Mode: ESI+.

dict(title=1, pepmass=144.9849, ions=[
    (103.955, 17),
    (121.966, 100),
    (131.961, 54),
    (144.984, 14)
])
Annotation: Reads as chromium adduct ion (CrC2H7NO3+). Observed at 956 s.

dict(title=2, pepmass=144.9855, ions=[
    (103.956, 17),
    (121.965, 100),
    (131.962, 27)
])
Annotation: Likely inorganic or metal-containing ion. A better scan would help confirm this. Observed at 957 s.

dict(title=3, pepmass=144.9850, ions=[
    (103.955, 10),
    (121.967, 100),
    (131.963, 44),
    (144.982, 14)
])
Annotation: Reads as chromium adduct ion (CrC2H7NO3+). A better scan would help confirm this. Observed at 958 s.

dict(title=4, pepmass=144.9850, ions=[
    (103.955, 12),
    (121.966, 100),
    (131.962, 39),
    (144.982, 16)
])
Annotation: Reads as chromium adduct ion (CrC2H7NO3+). A better scan would help confirm this. Observed at 959 s.

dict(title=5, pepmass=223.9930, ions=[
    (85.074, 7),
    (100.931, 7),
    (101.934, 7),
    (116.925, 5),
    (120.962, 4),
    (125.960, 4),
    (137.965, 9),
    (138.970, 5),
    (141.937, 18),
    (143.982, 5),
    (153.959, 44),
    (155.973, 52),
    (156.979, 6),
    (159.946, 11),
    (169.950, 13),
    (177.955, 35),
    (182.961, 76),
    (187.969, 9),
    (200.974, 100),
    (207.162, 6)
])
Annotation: Likely inorganic or metal-containing ion. Observed at 960 s.

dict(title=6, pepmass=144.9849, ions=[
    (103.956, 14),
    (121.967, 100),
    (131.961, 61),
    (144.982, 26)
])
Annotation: Reads as chromium adduct ion (CrC2H7NO3+). A better scan would help confirm this. Observed at 961 s.

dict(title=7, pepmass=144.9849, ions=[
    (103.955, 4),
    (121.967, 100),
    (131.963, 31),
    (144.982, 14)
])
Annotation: Reads as chromium adduct ion (CrC2H7NO3+). Observed at 963 s.

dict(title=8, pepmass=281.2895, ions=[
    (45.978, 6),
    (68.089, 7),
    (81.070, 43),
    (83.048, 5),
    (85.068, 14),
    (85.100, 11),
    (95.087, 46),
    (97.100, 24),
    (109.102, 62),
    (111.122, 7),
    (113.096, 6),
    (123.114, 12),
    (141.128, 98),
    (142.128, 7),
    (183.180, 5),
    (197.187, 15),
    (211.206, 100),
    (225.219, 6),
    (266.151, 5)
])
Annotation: Fragments with one fitting formula: 81.070 C6H9+. Observed at 963 s.

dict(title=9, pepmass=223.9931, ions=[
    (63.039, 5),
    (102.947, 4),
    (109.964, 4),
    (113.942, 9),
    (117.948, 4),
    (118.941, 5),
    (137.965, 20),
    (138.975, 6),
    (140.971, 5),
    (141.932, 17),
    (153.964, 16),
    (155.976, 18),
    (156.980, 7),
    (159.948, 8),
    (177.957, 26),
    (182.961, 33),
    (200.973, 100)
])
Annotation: Likely inorganic or metal-containing ion. Observed at 964 s.

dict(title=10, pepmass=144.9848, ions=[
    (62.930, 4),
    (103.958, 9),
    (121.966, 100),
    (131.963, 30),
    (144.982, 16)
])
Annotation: Reads as chromium adduct ion (CrC2H7NO3+). A better scan would help confirm this. Observed at 965 s.

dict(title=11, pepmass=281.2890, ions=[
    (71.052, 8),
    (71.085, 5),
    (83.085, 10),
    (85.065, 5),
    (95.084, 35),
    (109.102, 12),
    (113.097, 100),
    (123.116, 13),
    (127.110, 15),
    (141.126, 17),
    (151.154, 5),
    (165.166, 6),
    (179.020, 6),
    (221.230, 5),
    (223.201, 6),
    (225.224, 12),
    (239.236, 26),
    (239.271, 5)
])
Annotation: Precursor loses C4H8 to 225.224. Fragments with one fitting formula: 71.085 C5H11+. Observed at 966 s.

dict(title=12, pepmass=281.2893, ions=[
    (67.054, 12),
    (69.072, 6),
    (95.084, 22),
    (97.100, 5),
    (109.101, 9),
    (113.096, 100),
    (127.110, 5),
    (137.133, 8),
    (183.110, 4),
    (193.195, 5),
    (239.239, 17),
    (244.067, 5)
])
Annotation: No confident match or formula. Observed at 968 s.

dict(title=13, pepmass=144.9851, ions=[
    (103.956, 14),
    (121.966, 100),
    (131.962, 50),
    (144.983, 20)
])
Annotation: Reads as chromium adduct ion (CrC2H7NO3+). Observed at 968 s.

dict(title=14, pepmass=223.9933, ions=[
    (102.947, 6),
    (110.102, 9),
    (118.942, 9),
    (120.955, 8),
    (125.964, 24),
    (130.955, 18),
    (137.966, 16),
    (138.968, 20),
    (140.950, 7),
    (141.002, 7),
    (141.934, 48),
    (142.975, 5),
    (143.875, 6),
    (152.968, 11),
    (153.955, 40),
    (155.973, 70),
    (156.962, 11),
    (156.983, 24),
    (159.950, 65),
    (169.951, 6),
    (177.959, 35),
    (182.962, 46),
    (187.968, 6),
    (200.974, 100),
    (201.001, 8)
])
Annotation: Likely inorganic or metal-containing ion. Observed at 969 s.

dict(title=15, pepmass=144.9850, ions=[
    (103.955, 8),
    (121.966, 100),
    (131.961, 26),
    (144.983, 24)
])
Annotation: Reads as chromium adduct ion (CrC2H7NO3+). Observed at 970 s.

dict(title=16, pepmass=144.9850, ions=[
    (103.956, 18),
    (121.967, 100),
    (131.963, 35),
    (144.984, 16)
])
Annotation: Reads as chromium adduct ion (CrC2H7NO3+). Observed at 971 s.

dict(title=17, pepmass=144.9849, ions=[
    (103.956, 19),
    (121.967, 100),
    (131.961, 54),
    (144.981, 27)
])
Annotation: Reads as chromium adduct ion (CrC2H7NO3+). Observed at 971 s.

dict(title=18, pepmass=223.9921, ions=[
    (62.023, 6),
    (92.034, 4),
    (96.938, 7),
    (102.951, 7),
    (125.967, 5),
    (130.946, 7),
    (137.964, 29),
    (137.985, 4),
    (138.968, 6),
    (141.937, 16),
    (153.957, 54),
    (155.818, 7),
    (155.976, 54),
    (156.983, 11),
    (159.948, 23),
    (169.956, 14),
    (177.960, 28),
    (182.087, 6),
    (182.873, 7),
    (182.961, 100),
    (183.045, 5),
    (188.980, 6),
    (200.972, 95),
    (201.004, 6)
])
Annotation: Likely inorganic or metal-containing ion. Observed at 972 s.

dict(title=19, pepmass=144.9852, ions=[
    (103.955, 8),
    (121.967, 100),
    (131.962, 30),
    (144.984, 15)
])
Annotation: Reads as chromium adduct ion (CrC2H7NO3+). Observed at 972 s.

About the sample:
MS platform: Maxis II HD Bruker q-TOF
Preparation in this study: Natural product library plate 15 injected at 5 or 10 uL; Bruker Maxis II HD q-TOF, data-dependent MS/MS with varied filtering windows.
Study design: A spectral library dataset of NIH natural products plate 15 acquired with different MS/MS precursor filtering (isolation) windows from 0.5 to 10 Da. The design tests how window width affects acquisition; blanks are included.
Material: NIH natural products library plate 15
Method: filtering window 0.5 Da
Title: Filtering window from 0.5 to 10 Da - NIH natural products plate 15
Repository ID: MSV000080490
